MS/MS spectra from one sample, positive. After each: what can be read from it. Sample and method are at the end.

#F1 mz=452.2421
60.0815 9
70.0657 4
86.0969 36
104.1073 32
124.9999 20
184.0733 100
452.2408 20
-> Best ion formula, uncertain: C20H39NO8P+. Likely class: Glycerophospholipids. Estimated probability 0.88. It comes off at 145 s.
Assigned peaks: 60.0815 C3H10N+ | 86.0969 C5H12N+ | 104.1073 C5H14NO+ | 124.9999 C2H6O4P+ | 184.0733 C5H15NO4P+ | 452.2408 precursor

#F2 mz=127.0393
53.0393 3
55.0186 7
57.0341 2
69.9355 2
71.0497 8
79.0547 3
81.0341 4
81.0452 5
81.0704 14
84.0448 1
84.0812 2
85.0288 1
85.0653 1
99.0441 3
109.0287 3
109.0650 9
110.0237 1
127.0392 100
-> Neutral losses: H2O to 109.0287, CO to 99.0441, CH2O2 to 81.0341, C2H2O3 to 53.0393. Small ions: 85.0288 C4H5O2+, 81.0452 C4H5N2+, 81.0341 C5H5O+, 79.0547 C6H7+, 71.0497 C4H7O+, 57.0341 C3H5O+, 55.0186 C3H3O+, 53.0393 C4H5+. It comes off at 144 s.

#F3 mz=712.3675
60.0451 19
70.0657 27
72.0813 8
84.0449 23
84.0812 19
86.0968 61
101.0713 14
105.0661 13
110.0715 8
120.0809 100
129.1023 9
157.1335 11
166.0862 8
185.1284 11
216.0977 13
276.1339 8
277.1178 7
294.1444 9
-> Small ions: 120.0809 C8H10N+, 110.0715 C5H8N3+, 105.0661 C3H9N2O2+, 101.0713 C4H9N2O+, 86.0968 C5H12N+, 84.0812 C5H10N+, 84.0449 C4H6NO+, 72.0813 C4H10N+, 70.0657 C4H8N+, 60.0451 C2H6NO+. It comes off at 141 s.

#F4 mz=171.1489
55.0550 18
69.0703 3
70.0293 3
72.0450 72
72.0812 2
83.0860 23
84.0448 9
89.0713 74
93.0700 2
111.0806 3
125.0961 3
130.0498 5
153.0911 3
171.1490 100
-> Tentatively 3-Cyclohexyl-1,1-dimethylurea, CN(C)C(=O)NC1CCCCC1 (C9H18N2O, [M+H]+). Estimated probability 0.54. It comes off at 149 s.
Structure candidates for C9H18N2O [M+H]+, most likely first: 54% 3-Cyclohexyl-1,1-dimethylurea, CN(C)C(=O)NC1CCCCC1 | 46% not listed
Assigned peaks: 55.0550 C4H7+ | 69.0703 C5H9+ | 72.0450 C3H6NO+ loss of C6H13N | 83.0860 C6H11+ loss of C3H8N2O | 84.0448 C4H6NO+ loss of C5H13N | 89.0713 C3H9N2O+ loss of C6H10 | 111.0806 C7H11O+ loss of C2H8N2 | 125.0961 C8H13O+ loss of CH6N2 | 171.1490 precursor

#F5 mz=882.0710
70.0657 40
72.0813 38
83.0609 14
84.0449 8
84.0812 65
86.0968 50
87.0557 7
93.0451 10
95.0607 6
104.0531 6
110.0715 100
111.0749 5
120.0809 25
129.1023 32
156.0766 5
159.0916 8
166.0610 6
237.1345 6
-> Small ions: 159.0916 C10H11N2+, 156.0766 C6H10N3O2+, 120.0809 C8H10N+, 110.0715 C5H8N3+, 95.0607 C5H7N2+, 93.0451 C5H5N2+, 87.0557 C3H7N2O+, 86.0968 C5H12N+, 84.0812 C5H10N+, 84.0449 C4H6NO+, 83.0609 C4H7N2+, 72.0813 C4H10N+, 70.0657 C4H8N+. It comes off at 151 s.

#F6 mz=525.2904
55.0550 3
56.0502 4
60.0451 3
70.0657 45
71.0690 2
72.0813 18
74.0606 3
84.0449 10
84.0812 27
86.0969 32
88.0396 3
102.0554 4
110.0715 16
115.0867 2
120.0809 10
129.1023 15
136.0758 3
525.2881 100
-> Candidate ion formulas, none certain: C25H41N4O8+, score 0.11. Small ions: 120.0809 C8H10N+, 110.0715 C5H8N3+, 102.0554 C4H8NO2+, 88.0396 C3H6NO2+, 86.0969 C5H12N+, 84.0812 C5H10N+, 84.0449 C4H6NO+, 74.0606 C3H8NO+, 72.0813 C4H10N+, 70.0657 C4H8N+, 60.0451 C2H6NO+, 56.0502 C3H6N+, 55.0550 C4H7+. It comes off at 137 s.

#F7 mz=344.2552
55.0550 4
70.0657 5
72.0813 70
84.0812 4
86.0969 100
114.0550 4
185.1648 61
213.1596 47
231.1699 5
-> Tentatively Val-Leu-Ile, CCC(C)C(NC(=O)C(CC(C)C)NC(=O)C(N)C(C)C)C(=O)O or a related isomer (C17H33N3O4, [M+H]+). Likely class: Polypeptides. Estimated probability 0.52. It comes off at 140 s.
Structure candidates for C17H33N3O4 [M+H]+, most likely first: 6% Val-Ile-Ile, CCC(C)C(NC(=O)C(NC(=O)C(N)C(C)C)C(C)CC)C(=O)O | 4% Val-Ile-Leu, CCC(C)C(NC(=O)C(N)C(C)C)C(=O)NC(CC(C)C)C(=O)O | 3% Val-Leu-Ile, CCC(C)C(NC(=O)C(CC(C)C)NC(=O)C(N)C(C)C)C(=O)O | 87% not listed
Assigned peaks: 55.0550 C4H7+ | 70.0657 C4H8N+ | 72.0813 C4H10N+ | 84.0812 C5H10N+ | 86.0969 C5H12N+ | 185.1648 C10H21N2O+ | 213.1596 C11H21N2O2+ | 231.1699 C11H23N2O3+

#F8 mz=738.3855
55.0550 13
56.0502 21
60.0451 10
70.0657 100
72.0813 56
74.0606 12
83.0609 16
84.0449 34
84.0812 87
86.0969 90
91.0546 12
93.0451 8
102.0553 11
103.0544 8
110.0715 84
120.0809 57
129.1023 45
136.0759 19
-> Small ions: 120.0809 C8H10N+, 110.0715 C5H8N3+, 103.0544 C8H7+, 102.0553 C4H8NO2+, 93.0451 C5H5N2+, 91.0546 C7H7+, 86.0969 C5H12N+, 84.0812 C5H10N+, 84.0449 C4H6NO+, 83.0609 C4H7N2+, 74.0606 C3H8NO+, 72.0813 C4H10N+, 70.0657 C4H8N+, 60.0451 C2H6NO+, 56.0502 C3H6N+, 55.0550 C4H7+. It comes off at 147 s.

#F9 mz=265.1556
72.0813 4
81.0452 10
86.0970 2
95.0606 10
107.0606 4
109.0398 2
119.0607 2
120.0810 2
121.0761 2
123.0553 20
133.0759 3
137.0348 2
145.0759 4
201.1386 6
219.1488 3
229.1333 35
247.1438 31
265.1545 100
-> C14H21N2O3+; most likely C14H20N2O3 as [M+H]+. No structure assigned. Estimated probability 0.76. It comes off at 137 s.
Assigned peaks: 72.0813 C4H10N+ | 81.0452 C4H5N2+ | 86.0970 C5H12N+ | 95.0606 C5H7N2+ | 107.0606 C6H7N2+ | 109.0398 C5H5N2O+ | 119.0607 C7H7N2+ | 120.0810 C8H10N+ | 121.0761 C7H9N2+ | 123.0553 C6H7N2O+ | 133.0759 C8H9N2+ | 137.0348 C6H5N2O2+ | 145.0759 C9H9N2+ | 201.1386 C13H17N2+ loss of CH2O2 + H2O | 219.1488 C13H19N2O+ loss of CH2O2 | 229.1333 C14H17N2O+ loss of 2 H2O | 247.1438 C14H19N2O2+ loss of H2O | 265.1545 precursor

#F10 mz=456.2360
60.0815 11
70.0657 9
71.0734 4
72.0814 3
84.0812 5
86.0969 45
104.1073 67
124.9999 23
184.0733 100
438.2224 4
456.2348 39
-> C19H39NO9P+; most likely C19H38NO9P as [M+H]+. No structure assigned. Likely class: Glycerophospholipids. Estimated probability 0.89. It comes off at 142 s.
Structure candidates for C19H38NO9P [M+H]+, most likely first: 13% CCOC(=O)CCCCCCCC(=O)OCC(O)COP(=O)([O-])OCC[N+](C)(C)C (in silico) | 87% not listed
Assigned peaks: 60.0815 C3H10N+ | 70.0657 C4H8N+ | 84.0812 C5H10N+ | 86.0969 C5H12N+ | 104.1073 C5H14NO+ | 124.9999 C2H6O4P+ | 184.0733 C5H15NO4P+ | 456.2348 precursor

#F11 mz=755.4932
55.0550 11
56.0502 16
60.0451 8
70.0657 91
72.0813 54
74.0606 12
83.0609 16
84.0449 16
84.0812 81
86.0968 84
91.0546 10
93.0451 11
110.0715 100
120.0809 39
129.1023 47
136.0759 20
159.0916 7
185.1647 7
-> Small ions: 159.0916 C10H11N2+, 120.0809 C8H10N+, 110.0715 C5H8N3+, 93.0451 C5H5N2+, 91.0546 C7H7+, 86.0968 C5H12N+, 84.0812 C5H10N+, 84.0449 C4H6NO+, 83.0609 C4H7N2+, 74.0606 C3H8NO+, 72.0813 C4H10N+, 70.0657 C4H8N+, 60.0451 C2H6NO+, 56.0502 C3H6N+, 55.0550 C4H7+. It comes off at 147 s.

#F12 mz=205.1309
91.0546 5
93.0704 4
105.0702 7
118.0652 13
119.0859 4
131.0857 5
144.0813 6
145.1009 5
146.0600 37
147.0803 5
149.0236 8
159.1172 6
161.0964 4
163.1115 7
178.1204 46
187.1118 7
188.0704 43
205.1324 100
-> Best ion formula, uncertain: C10H18N2NaO+. A better scan would help confirm this. It comes off at 152 s.

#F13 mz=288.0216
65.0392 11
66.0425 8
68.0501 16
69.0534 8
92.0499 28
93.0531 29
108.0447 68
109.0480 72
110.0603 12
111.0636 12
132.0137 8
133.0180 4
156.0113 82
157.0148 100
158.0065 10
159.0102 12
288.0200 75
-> Best ion formula, uncertain: C10H11ClN3O3S+. A better scan would help confirm this. Estimated probability 0.87. It comes off at 141 s.
Assigned peaks: 65.0392 C5H5+ | 68.0501 C4H6N+ | 92.0499 C6H6N+ | 108.0447 C6H6NO+ | 110.0603 C6H8NO+ | 156.0113 C6H6NO2S+ | 159.0102 C4H5N3O2S+• | 288.0200 precursor

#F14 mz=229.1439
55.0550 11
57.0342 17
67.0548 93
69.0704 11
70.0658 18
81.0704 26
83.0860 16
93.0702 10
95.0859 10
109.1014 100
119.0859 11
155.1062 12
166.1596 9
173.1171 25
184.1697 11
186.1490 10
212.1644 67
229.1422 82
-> Neutral losses: C6H10O4 to 83.0860. Small ions: 166.1596 C11H20N+, 109.1014 C8H13+, 95.0859 C7H11+, 93.0702 C7H9+, 83.0860 C6H11+, 81.0704 C6H9+, 70.0658 C4H8N+, 69.0704 C5H9+, 67.0548 C5H7+, 57.0342 C3H5O+, 55.0550 C4H7+. It comes off at 144 s.

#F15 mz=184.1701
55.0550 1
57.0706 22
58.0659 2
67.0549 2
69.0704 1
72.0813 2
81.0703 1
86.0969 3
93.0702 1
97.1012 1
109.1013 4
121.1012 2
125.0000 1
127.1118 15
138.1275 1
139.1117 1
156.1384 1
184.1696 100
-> Tentatively N-cyclopropyloctanamide, CCCCCCCC(=O)NC1CC1 (C11H21NO, [M+H]+). Estimated probability 0.65. It comes off at 145 s.
Structure candidates for C11H21NO [M+H]+, most likely first: 65% N-cyclopropyloctanamide, CCCCCCCC(=O)NC1CC1 | 35% not listed
Assigned peaks: 57.0706 C4H9+ | 58.0659 C3H8N+ | 67.0549 C5H7+ | 69.0704 C5H9+ | 72.0813 C4H10N+ | 86.0969 C5H12N+ loss of C6H10O | 93.0702 C7H9+ loss of C4H13NO | 109.1013 C8H13+ loss of C3H9NO | 121.1012 C9H13+ loss of C2H9NO | 127.1118 C8H15O+ loss of C3H7N | 139.1117 C9H15O+ loss of C2H7N | 184.1696 precursor

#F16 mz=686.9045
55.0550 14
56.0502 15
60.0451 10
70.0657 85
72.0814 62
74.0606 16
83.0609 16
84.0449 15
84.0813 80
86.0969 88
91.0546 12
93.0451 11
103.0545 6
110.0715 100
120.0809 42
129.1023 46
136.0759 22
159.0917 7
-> Small ions: 159.0917 C10H11N2+, 120.0809 C8H10N+, 110.0715 C5H8N3+, 103.0545 C8H7+, 93.0451 C5H5N2+, 91.0546 C7H7+, 86.0969 C5H12N+, 84.0813 C5H10N+, 84.0449 C4H6NO+, 83.0609 C4H7N2+, 74.0606 C3H8NO+, 72.0814 C4H10N+, 70.0657 C4H8N+, 60.0451 C2H6NO+, 56.0502 C3H6N+, 55.0550 C4H7+. It comes off at 146 s.

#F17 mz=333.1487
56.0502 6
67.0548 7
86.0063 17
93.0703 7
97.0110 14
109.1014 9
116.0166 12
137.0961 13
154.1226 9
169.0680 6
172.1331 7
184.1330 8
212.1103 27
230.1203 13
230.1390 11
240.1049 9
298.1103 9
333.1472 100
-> C14H25N2O5S+; most likely C14H24N2O5S as [M+H]+. No structure assigned. Likely class: Carboxylic acids and derivatives. Estimated probability 0.89. It comes off at 140 s.
Structure candidates for C14H24N2O5S [M+H]+, most likely first: 17% O=C(O)CCCCCCCC1NC(C(=O)NCC(=O)O)CS1 (in silico) | 83% not listed
Assigned peaks: 56.0502 C3H6N+ | 67.0548 C5H7+ | 86.0063 C3H4NS+ | 93.0703 C7H9+ | 97.0110 C5H5S+ | 109.1014 C8H13+ | 116.0166 C4H6NOS+ | 137.0961 C9H13O+ | 154.1226 C9H16NO+ | 169.0680 C9H13OS+ | 172.1331 C9H18NO2+ | 184.1330 C10H18NO2+ | 212.1103 C11H18NOS+ | 230.1203 C11H20NO2S+ | 230.1390 C11H20NO4+ | 240.1049 C12H18NO2S+ loss of C2H7NO3 | 298.1103 C14H20NO4S+ loss of H2O + NH3 | 333.1472 precursor

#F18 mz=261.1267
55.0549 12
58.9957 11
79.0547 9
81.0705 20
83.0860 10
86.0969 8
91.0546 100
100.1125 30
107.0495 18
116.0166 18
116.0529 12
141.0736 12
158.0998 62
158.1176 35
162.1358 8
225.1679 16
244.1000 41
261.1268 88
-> Tentatively 2-[(2-pentyl-1,3-thiazolidine-4-carbonyl)amino]acetic acid, CCCCCC1NC(C(=O)NCC(=O)O)CS1 or a related isomer (C11H20N2O3S, [M+H]+). Likely class: Carboxylic acids and derivatives. A better scan would help confirm this. Estimated probability 0.55. It comes off at 146 s.
Structure candidates for C11H20N2O3S [M+H]+, most likely first: 55% 2-[(2-pentyl-1,3-thiazolidine-4-carbonyl)amino]acetic acid, CCCCCC1NC(C(=O)NCC(=O)O)CS1 | 45% not listed
Assigned peaks: 55.0549 C4H7+ | 58.9957 C2H3S+ | 79.0547 C6H7+ | 81.0705 C6H9+ | 83.0860 C6H11+ | 86.0969 C5H12N+ | 91.0546 C7H7+ | 100.1125 C6H14N+ | 107.0495 C7H7O+ | 116.0166 C4H6NOS+ | 116.0529 C5H10NS+ | 141.0736 C8H13S+ | 158.0998 C8H16NS+ | 158.1176 C8H16NO2+ | 244.1000 C11H18NO3S+ loss of NH3 | 261.1268 precursor

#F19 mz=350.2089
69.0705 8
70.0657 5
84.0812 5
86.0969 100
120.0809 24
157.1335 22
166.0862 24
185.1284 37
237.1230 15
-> [M+H]+ of C18H27N3O4; probably Ile-Ala-Phe, CCC(C)C(N)C(=O)NC(C)C(=O)NC(Cc1ccccc1)C(=O)O or a near isomer. Likely class: Polypeptides. Estimated probability 0.73. It comes off at 137 s.
Structure candidates for C18H27N3O4 [M+H]+, most likely first: 73% Ile-Ala-Phe, CCC(C)C(N)C(=O)NC(C)C(=O)NC(Cc1ccccc1)C(=O)O | 6% Leu-Ala-Phe, CC(C)CC(N)C(=O)NC(C)C(=O)NC(Cc1ccccc1)C(=O)O | 21% not listed
Assigned peaks: 69.0705 C5H9+ | 70.0657 C4H8N+ | 84.0812 C5H10N+ | 86.0969 C5H12N+ | 120.0809 C8H10N+ | 157.1335 C8H17N2O+ | 166.0862 C9H12NO2+ | 185.1284 C9H17N2O2+ | 237.1230 C12H17N2O3+

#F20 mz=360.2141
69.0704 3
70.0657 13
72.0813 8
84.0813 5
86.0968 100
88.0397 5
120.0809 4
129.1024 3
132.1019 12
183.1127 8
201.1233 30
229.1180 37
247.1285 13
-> Tentatively Leu-Asp-Ile, CCC(C)C(NC(=O)C(CC(=O)O)NC(=O)C(N)CC(C)C)C(=O)O or a related isomer (C16H29N3O6, [M+H]+). Estimated probability 0.51. It comes off at 137 s.
Structure candidates for C16H29N3O6 [M+H]+, most likely first: 13% Ile-Asp-Ile, CCC(C)C(N)C(=O)NC(CC(=O)O)C(=O)NC(C(=O)O)C(C)CC | 8% Leu-Asp-Ile, CCC(C)C(NC(=O)C(CC(=O)O)NC(=O)C(N)CC(C)C)C(=O)O | 6% Ile-Asp-Leu, CCC(C)C(N)C(=O)NC(CC(=O)O)C(=O)NC(CC(C)C)C(=O)O | 6% Leu-Asp-Leu, CC(C)CC(N)C(=O)NC(CC(=O)O)C(=O)NC(CC(C)C)C(=O)O | 67% not listed
Assigned peaks: 70.0657 C4H8N+ | 72.0813 C4H10N+ | 84.0813 C5H10N+ | 86.0968 C5H12N+ | 88.0397 C3H6NO2+ | 120.0809 C8H10N+ | 132.1019 C6H14NO2+ | 183.1127 C9H15N2O2+ | 201.1233 C9H17N2O3+ | 229.1180 C10H17N2O4+ | 247.1285 C10H19N2O5+

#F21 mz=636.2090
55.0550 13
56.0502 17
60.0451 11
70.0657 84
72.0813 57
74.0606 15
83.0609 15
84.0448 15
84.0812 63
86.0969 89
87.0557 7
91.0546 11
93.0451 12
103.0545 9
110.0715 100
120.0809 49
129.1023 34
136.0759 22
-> Small ions: 120.0809 C8H10N+, 110.0715 C5H8N3+, 103.0545 C8H7+, 93.0451 C5H5N2+, 91.0546 C7H7+, 87.0557 C3H7N2O+, 86.0969 C5H12N+, 84.0812 C5H10N+, 84.0448 C4H6NO+, 83.0609 C4H7N2+, 74.0606 C3H8NO+, 72.0813 C4H10N+, 70.0657 C4H8N+, 60.0451 C2H6NO+, 56.0502 C3H6N+, 55.0550 C4H7+. It comes off at 152 s.

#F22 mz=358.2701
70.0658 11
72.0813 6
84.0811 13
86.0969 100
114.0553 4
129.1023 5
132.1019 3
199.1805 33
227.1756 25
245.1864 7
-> C18H36N3O4+; most likely C18H35N3O4 as [M+H]+. No structure assigned. Estimated probability 0.97. It comes off at 144 s.
Structure candidates for C18H35N3O4 [M+H]+, most likely first: 15% Leu-leu-leu, CC(C)CC(N)C(=O)NC(CC(C)C)C(=O)NC(CC(C)C)C(=O)O | 4% Ile-Ile-Ile, CCC(C)C(N)C(=O)NC(C(=O)NC(C(=O)O)C(C)CC)C(C)CC | 81% not listed
Assigned peaks: 70.0658 C4H8N+ | 72.0813 C4H10N+ | 84.0811 C5H10N+ | 86.0969 C5H12N+ | 114.0553 C5H8NO2+ | 129.1023 C6H13N2O+ | 199.1805 C11H23N2O+ | 227.1756 C12H23N2O2+ | 245.1864 C12H25N2O3+

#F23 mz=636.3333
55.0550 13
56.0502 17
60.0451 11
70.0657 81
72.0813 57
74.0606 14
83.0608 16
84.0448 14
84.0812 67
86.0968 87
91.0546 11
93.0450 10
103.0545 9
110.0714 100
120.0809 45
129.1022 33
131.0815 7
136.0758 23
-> Small ions: 131.0815 C5H11N2O2+, 120.0809 C8H10N+, 110.0714 C5H8N3+, 103.0545 C8H7+, 93.0450 C5H5N2+, 91.0546 C7H7+, 86.0968 C5H12N+, 84.0812 C5H10N+, 84.0448 C4H6NO+, 83.0608 C4H7N2+, 74.0606 C3H8NO+, 72.0813 C4H10N+, 70.0657 C4H8N+, 60.0451 C2H6NO+, 56.0502 C3H6N+, 55.0550 C4H7+. It comes off at 149 s.

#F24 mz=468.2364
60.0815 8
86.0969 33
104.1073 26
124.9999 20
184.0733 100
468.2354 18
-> Tentatively the lipid LPC 12:2;O2 (C20H38NO9P, [M+H]+). Estimated probability 0.77. It comes off at 143 s.
Assigned peaks: 60.0815 C3H10N+ | 86.0969 C5H12N+ | 104.1073 C5H14NO+ | 124.9999 C2H6O4P+ | 184.0733 C5H15NO4P+ | 468.2354 precursor

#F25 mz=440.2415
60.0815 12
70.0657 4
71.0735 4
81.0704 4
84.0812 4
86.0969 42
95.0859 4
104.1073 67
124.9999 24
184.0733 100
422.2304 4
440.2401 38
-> Tentatively the lipid PC 11:0 (C19H38NO8P, [M+H]+). Estimated probability 0.95. It comes off at 144 s.
Assigned peaks: 60.0815 C3H10N+ | 70.0657 C4H8N+ | 81.0704 C6H9+ | 86.0969 C5H12N+ | 104.1073 C5H14NO+ | 124.9999 C2H6O4P+ | 184.0733 C5H15NO4P+ | 422.2304 C19H37NO7P+ loss of H2O | 440.2401 precursor

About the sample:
Sample origin: Golden Syrian hamster
MS platform: Q Exactive Plus
Sample metadata: health: infected with Leishmania donovani; treatment: antibiotics; method: C8 column, positive mode, Q Exactive Plus; material: gut
Title: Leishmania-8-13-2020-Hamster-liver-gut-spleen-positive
